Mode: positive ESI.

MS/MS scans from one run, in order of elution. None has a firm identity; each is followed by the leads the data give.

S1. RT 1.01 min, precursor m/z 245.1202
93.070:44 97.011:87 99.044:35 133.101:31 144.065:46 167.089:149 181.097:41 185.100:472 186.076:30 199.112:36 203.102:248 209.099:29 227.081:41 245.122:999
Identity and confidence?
Neutral losses: C2H4O2 to 185.100. Small ions: 99.044 C5H7O2+, 93.070 C7H9+. No formula scored well. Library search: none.

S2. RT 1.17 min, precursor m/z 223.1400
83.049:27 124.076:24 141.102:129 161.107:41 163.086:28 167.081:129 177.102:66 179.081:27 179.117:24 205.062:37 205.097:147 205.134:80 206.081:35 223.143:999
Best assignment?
Small ions: 141.102 C7H13N2O+, 83.049 C5H7O+. No formula scored well. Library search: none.

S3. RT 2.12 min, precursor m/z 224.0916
87.044:43[C4H7O2+] 136.075:32[C8H10NO+ (C3H4O3 lost)] 138.055:43[C7H8NO2+ (C4H6O2 lost)] 150.091:42[C9H12NO+ (C2H2O3 lost)] 160.111:47 178.086:147[C10H12NO2+ (CH2O2 lost)] 178.122:73 180.101:38[C10H14NO2+ (CO2 lost)] 188.106:52 196.096:46[C10H14NO3+ (CO lost)] 206.046:40 206.080:331[C11H12NO3+ (H2O lost)] 206.116:187 224.091:999[C11H14NO4+ (precursor)]
What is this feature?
C11H14NO4+; most likely C11H13NO4 as [M+H]+. No structure assigned.

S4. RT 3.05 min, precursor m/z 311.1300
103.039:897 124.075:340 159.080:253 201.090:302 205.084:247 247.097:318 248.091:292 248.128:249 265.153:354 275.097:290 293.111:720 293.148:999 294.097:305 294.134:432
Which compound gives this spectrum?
Small ions: 103.039 C4H7O3+. No formula scored well. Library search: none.

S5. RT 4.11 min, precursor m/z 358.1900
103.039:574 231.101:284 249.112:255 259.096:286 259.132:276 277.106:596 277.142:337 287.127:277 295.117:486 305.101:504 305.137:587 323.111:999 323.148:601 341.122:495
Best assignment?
Reads as calcium adduct ion (CaC16H32NO5+).

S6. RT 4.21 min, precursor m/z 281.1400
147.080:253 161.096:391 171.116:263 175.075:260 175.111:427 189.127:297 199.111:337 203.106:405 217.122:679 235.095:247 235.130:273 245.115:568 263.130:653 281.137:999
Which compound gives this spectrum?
Neutral losses: H2O to 263.130. Small ions: 171.116 C13H15+. No formula scored well. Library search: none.

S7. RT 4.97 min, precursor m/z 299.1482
99.044:679[C5H7O2+] 107.085:310[C8H11+] 109.065:516[C7H9O+] 135.080:441[C9H11O+] 175.112:295[C12H15O+] 189.127:283[C13H17O+] 203.106:334[C13H15O2+ (C2H8O4 lost)] 217.122:504[C14H17O2+ (CH6O4 lost)] 235.132:452[C14H19O3+ (CH2O2 + H2O lost)] 239.000:438 245.117:355[C15H17O3+ (3 H2O lost)] 263.127:872[C15H19O4+ (2 H2O lost)] 281.010:999 281.137:515[C15H21O5+ (H2O lost)]
What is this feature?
The ion is C15H23O6+.

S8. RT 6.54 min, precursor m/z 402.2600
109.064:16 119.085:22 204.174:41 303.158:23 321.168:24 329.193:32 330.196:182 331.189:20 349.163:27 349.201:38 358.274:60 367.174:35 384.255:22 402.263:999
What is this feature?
Small ions: 119.085 C9H11+, 109.064 C7H9O+. No formula scored well. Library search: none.

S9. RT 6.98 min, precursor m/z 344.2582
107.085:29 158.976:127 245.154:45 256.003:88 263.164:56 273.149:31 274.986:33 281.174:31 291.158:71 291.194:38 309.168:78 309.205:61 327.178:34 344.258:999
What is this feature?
Small ions: 107.085 C8H11+. No formula scored well. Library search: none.

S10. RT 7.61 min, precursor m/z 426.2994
95.085:50[C7H11+] 107.085:52[C8H11+] 119.085:58[C9H11+] 121.101:52 161.096:48[C11H13O+] 281.137:48 327.196:55[C21H27O3+ (C6H13N lost)] 345.207:58 355.190:62 373.201:104 382.309:87[C26H40NO+ (CO2 lost)] 391.166:61 391.215:106 426.301:999[C27H40NO3+ (precursor)]
Identity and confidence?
Tentative composition C27H40NO3+.

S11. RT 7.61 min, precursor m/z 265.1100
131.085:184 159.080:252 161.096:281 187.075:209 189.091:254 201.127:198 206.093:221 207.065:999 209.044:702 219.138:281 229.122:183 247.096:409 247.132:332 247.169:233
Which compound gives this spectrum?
Reads as calcium adduct ion (CaC11H19N3O2+).

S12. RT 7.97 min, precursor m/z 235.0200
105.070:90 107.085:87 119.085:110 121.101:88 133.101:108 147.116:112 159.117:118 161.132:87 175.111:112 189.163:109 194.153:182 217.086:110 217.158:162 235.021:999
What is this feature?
No formula scored well. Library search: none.

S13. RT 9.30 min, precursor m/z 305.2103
81.070:215[C6H9+] 95.085:228[C7H11+] 107.085:178[C8H11+] 109.101:198[C8H13+] 121.065:201[C8H9O+] 125.096:850[C8H13O+] 127.111:286[C8H15O+] 147.080:298[C10H11O+] 201.127:211[C14H17O+] 210.185:180 242.211:999 287.163:195 287.200:385[C19H27O2+ (H2O lost)] 305.210:292[C19H29O3+ (precursor)]
Which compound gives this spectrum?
C19H29O3+; most likely C19H28O3 as [M+H]+. No structure assigned.

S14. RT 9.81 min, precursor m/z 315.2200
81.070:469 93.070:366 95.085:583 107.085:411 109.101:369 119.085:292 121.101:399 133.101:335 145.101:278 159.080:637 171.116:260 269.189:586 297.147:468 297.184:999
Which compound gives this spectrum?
Small ions: 109.101 C8H13+, 107.085 C8H11+, 95.085 C7H11+, 93.070 C7H9+, 81.070 C6H9+. No formula scored well. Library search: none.

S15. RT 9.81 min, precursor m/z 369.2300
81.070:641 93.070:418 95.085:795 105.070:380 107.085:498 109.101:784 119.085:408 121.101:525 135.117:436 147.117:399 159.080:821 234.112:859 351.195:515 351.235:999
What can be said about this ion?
Small ions: 147.117 C11H15+, 135.117 C10H15+, 119.085 C9H11+, 109.101 C8H13+, 107.085 C8H11+, 105.070 C8H9+, 95.085 C7H11+, 93.070 C7H9+, 81.070 C6H9+. No formula scored well. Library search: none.

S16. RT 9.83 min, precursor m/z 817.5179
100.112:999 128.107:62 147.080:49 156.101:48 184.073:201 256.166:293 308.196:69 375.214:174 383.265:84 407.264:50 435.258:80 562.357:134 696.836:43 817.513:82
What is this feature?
Small ions: 128.107 C7H14NO+, 100.112 C6H14N+. No formula scored well. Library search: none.

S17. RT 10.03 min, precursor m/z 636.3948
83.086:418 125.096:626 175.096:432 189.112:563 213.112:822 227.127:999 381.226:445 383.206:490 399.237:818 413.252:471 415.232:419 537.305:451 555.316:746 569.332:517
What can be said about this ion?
Small ions: 125.096 C8H13O+, 83.086 C6H11+. No formula scored well. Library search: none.

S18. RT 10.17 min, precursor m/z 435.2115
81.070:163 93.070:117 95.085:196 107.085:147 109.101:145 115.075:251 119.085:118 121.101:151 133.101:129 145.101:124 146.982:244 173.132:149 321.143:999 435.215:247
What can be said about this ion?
Tentative formulas, best first: C22H31N2O7+, score 0.57. The first would be C22H30N2O7 as [M+H]+. Assuming C22H31N2O7+: fragment formulas: 321.143 C16H21N2O5+, 173.132 C13H17+, 119.085 C9H11+, 115.075 C6H11O2+, 109.101 C8H13+, 107.085 C8H11+, 95.085 C7H11+, 93.070 C7H9+, 81.070 C6H9+. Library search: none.

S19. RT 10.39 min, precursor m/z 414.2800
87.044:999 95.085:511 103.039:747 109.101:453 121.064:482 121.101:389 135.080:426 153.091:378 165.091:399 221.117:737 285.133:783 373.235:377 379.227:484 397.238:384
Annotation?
Small ions: 165.091 C10H13O2+, 153.091 C9H13O2+, 135.080 C9H11O+, 121.064 C8H9O+, 109.101 C8H13+, 103.039 C4H7O3+, 95.085 C7H11+, 87.044 C4H7O2+. No formula scored well. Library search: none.

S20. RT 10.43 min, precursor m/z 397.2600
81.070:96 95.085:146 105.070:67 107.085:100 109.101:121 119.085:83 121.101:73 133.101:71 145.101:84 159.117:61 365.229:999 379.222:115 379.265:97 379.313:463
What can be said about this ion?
Small ions: 119.085 C9H11+, 109.101 C8H13+, 107.085 C8H11+, 105.070 C8H9+, 95.085 C7H11+, 81.070 C6H9+. No formula scored well. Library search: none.

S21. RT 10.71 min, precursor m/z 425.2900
81.070:442[C6H9+] 93.070:260[C7H9+] 95.085:477[C7H11+] 105.070:280[C8H9+] 107.085:435[C8H11+] 109.101:476[C8H13+] 119.086:317[C9H11+] 121.101:334 123.117:417[C9H15+] 137.096:888[C9H13O+] 147.117:261[C11H15+] 157.101:248[C12H13+] 393.261:999 407.301:402
Identity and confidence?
Tentative composition C24H41O6+.

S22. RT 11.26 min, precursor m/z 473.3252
81.070:999[C6H9+] 95.085:861[C7H11+] 107.086:738[C8H11+] 109.101:667[C8H13+] 121.101:661 133.101:572 135.117:576[C10H15+] 145.101:572 196.995:580 225.054:944[C14H9O3+] 249.184:732[C16H25O2+] 263.142:613 291.136:736 363.191:959
What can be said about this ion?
Tentative composition C29H45O5+.

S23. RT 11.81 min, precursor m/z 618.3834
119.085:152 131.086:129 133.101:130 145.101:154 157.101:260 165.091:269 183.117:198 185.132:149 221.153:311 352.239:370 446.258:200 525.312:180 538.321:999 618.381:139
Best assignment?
Small ions: 165.091 C10H13O2+, 157.101 C12H13+, 131.086 C10H11+, 119.085 C9H11+. No formula scored well. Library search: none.

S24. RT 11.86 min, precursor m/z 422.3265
81.070:47[C6H9+] 89.059:56 109.101:65[C8H13+] 123.117:37 127.111:200[C8H15O+] 149.023:999[C8H5O3+] 167.034:132[C8H7O4+] 195.122:37 264.795:32 360.746:30
Which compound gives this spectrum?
Tentative composition C25H44NO4+.

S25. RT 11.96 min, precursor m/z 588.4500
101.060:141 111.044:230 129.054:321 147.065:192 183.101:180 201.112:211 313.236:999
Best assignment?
Small ions: 147.065 C6H11O4+, 129.054 C6H9O3+, 111.044 C6H7O2+, 101.060 C5H9O2+. No formula scored well. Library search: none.

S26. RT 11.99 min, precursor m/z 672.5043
81.070:123[C6H9+] 83.086:161[C6H11+] 95.085:182[C7H11+] 97.101:410[C7H13+] 109.101:511[C8H13+] 125.096:560[C8H13O+] 173.117:151[C9H17O3+] 189.112:542[C9H17O4+] 227.128:999[C12H19O4+] 381.226:364 399.237:778[C21H35O7+] 467.372:573[C28H51O5+] 483.367:469[C28H51O6+] 637.466:270[C37H65O8+ (H2O + NH3 lost)]
What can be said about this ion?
Tentative composition C37H70NO9+.

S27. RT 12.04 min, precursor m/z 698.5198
81.070:123[C6H9+] 83.086:124[C6H11+] 95.085:172[C7H11+] 97.101:261[C7H13+] 109.101:384[C8H13+] 125.096:342[C8H13O+] 189.112:289[C9H17O4+] 227.128:999[C12H19O4+] 381.226:135[C21H33O6+] 399.237:635[C21H35O7+] 491.371:139[C30H51O5+] 493.388:285[C30H53O5+] 509.383:257[C30H53O6+] 663.484:424
Best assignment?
Tentative composition C39H72NO9+.

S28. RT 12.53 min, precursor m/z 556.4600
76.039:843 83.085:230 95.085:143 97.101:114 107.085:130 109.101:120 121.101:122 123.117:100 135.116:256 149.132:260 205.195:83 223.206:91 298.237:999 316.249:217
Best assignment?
Small ions: 149.132 C11H17+, 135.116 C10H15+, 123.117 C9H15+, 109.101 C8H13+, 107.085 C8H11+, 97.101 C7H13+, 95.085 C7H11+, 83.085 C6H11+, 76.039 C2H6NO2+. No formula scored well. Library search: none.
